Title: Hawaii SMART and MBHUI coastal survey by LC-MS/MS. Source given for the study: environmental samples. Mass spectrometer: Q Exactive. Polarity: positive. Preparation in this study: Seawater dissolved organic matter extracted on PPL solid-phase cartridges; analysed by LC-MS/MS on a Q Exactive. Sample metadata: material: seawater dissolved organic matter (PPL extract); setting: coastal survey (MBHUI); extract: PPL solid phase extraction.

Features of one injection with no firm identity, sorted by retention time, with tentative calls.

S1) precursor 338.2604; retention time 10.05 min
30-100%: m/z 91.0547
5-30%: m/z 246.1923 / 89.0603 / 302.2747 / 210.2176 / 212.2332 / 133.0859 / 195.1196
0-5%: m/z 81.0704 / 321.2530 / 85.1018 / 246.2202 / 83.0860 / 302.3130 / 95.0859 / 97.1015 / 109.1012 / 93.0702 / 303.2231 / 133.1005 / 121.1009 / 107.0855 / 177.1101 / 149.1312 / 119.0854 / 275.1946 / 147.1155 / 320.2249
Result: Tentative composition C21H37ClN+.

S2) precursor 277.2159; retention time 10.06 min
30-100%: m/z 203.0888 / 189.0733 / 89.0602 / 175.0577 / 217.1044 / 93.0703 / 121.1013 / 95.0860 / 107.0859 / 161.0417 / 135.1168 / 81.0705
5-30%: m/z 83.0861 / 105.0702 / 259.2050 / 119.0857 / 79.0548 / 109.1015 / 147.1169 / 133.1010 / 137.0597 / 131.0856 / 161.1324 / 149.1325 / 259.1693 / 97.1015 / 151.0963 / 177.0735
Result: Composition C18H29O2+; not identified further.

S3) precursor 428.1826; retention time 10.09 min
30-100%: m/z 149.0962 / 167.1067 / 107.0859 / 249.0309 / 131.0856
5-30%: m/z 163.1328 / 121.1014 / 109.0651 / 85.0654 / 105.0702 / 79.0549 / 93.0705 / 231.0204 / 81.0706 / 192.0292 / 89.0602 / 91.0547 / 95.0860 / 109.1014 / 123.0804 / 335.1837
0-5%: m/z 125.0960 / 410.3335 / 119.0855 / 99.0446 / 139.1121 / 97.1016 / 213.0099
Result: Fragments with one fitting formula: 149.0962 C10H13O+, 131.0856 C10H11+, 109.0651 C7H9O+, 107.0859 C8H11+, 85.0654 C5H9O+. No formula scored well. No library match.
